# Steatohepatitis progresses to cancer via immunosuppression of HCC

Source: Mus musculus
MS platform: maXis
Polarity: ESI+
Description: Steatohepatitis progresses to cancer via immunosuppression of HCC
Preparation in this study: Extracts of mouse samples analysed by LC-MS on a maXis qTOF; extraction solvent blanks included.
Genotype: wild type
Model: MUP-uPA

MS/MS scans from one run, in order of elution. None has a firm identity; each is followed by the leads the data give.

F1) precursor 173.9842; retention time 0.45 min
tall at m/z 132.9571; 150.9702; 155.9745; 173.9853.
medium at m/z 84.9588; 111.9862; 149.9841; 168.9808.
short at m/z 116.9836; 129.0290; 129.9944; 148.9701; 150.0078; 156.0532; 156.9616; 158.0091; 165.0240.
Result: Reads as inorganic or metal-containing ion. Estimated probability 0.80.

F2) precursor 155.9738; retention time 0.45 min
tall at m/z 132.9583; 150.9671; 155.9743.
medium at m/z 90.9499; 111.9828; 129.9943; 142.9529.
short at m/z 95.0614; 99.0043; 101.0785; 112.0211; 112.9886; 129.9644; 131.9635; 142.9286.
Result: Reads as inorganic or metal-containing ion. Estimated probability 0.80.

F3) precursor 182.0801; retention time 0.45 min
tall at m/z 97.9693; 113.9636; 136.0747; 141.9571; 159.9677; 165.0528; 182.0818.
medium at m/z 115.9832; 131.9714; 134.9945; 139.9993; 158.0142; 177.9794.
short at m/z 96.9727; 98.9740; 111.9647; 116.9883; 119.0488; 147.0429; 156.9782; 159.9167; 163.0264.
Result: Composition C9H12NO3+; not identified further. A better scan would help confirm this. Some main peaks are unassigned, so the spectrum may be mixed.

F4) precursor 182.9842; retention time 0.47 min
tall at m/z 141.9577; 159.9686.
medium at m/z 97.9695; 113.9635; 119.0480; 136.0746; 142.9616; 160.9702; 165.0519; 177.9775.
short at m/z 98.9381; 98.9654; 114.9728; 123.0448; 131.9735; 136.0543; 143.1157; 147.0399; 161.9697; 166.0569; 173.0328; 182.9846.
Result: Reads as inorganic or metal-containing ion. Estimated probability 0.80.

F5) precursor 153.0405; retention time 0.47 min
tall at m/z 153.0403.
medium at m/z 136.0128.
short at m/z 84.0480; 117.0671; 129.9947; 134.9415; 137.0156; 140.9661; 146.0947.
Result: [M+H]+ of C5H4N4O2; best candidate, uncertain: Oxypurinol, O=c1nc2[nH][nH]cc-2c(=O)[nH]1.

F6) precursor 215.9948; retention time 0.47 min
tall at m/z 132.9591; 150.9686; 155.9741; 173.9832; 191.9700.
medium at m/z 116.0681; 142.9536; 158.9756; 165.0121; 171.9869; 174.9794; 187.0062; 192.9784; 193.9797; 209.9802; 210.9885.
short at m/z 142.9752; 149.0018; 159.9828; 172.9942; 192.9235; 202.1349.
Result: Reads as inorganic or metal-containing ion. Estimated probability 0.80.

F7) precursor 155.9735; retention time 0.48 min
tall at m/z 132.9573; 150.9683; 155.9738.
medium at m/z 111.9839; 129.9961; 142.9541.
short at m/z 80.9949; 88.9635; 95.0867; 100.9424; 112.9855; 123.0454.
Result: Reads as inorganic or metal-containing ion. Estimated probability 0.80.

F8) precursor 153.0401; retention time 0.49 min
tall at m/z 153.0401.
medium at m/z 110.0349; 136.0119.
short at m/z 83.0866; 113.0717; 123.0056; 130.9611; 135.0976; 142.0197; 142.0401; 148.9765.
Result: Ion formula probably C5H5N4O2+.

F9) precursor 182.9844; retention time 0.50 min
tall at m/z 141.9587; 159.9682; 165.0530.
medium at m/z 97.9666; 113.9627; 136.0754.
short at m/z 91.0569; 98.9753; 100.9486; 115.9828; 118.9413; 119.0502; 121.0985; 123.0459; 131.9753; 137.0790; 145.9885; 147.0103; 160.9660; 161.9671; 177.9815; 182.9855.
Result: Reads as inorganic or metal-containing ion. Estimated probability 0.80.

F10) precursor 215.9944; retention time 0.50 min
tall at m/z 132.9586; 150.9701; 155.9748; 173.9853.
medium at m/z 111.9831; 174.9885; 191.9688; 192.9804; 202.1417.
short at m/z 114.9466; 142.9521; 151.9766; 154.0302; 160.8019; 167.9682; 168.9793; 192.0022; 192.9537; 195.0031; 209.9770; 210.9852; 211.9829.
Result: Reads as inorganic or metal-containing ion. Estimated probability 0.80.

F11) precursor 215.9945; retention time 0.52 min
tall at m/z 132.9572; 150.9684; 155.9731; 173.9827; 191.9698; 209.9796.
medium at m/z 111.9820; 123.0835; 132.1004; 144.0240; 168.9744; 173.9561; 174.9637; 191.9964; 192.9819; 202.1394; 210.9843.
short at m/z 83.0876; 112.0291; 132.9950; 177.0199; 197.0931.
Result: Reads as inorganic or metal-containing ion. Estimated probability 0.80.

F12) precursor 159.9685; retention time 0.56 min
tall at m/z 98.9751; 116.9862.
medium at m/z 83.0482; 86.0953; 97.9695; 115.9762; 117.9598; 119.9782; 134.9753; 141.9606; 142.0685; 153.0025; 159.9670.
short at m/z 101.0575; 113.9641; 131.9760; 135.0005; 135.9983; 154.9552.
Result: Reads as inorganic or metal-containing ion. Estimated probability 0.80.

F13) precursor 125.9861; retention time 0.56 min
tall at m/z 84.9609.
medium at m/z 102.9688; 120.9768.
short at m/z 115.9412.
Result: Probably not a sample metabolite as such: calcium adduct ion, CaC3H4NO2+. Estimated probability 0.65.

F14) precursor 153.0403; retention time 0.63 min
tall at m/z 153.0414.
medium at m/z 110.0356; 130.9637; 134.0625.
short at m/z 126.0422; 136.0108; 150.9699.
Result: [M+H]+ of C5H4N4O2; best candidate, uncertain: Oxypurinol, O=c1nc2[nH][nH]cc-2c(=O)[nH]1.

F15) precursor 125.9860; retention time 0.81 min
tall at m/z 84.9595 [CH3Cl2+ loss of C2H3N].
medium at m/z 84.9445; 102.9699; 103.0231.
short at m/z 81.0489.
Result: Ion formula probably C3H6Cl2N+. A better scan would help confirm this. Estimated probability 0.68.

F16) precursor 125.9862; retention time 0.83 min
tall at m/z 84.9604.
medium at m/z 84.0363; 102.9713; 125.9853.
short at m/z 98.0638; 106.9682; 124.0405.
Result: Probably not a sample metabolite as such: calcium adduct ion, CaC3H4NO2+. Estimated probability 0.65.

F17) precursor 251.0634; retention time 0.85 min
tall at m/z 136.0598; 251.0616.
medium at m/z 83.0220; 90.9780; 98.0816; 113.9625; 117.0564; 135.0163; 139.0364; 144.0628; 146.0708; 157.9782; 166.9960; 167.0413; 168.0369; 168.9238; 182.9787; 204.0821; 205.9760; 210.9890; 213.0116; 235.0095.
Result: Ion formula probably C9H12N2NaO5+. Another ion of the same compound would help confirm this.

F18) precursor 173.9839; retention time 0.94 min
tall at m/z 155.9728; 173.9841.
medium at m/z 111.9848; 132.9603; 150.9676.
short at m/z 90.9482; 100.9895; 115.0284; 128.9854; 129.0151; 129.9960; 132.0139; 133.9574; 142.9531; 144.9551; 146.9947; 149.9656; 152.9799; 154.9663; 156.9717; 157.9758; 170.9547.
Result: Reads as inorganic or metal-containing ion. Estimated probability 0.80.

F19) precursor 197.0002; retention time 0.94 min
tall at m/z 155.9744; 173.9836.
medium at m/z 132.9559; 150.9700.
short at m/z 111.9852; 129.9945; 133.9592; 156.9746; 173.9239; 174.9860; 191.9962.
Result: Reads as inorganic or metal-containing ion. Estimated probability 0.80.

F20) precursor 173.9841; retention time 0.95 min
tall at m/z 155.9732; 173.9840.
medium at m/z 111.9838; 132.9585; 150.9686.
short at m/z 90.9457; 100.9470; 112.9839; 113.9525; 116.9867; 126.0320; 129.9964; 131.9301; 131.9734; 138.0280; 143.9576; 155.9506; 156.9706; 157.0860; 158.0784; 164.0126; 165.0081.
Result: Reads as inorganic or metal-containing ion. Estimated probability 0.80.

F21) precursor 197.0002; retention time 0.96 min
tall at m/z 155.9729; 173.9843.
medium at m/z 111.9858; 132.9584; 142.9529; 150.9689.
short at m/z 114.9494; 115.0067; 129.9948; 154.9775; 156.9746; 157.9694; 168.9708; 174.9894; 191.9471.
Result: Reads as inorganic or metal-containing ion. Estimated probability 0.80.

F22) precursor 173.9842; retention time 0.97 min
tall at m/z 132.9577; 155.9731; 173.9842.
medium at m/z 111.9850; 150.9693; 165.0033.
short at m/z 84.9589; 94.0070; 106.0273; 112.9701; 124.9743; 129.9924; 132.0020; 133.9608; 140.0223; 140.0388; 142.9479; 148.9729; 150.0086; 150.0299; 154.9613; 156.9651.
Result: Reads as inorganic or metal-containing ion. Estimated probability 0.80.
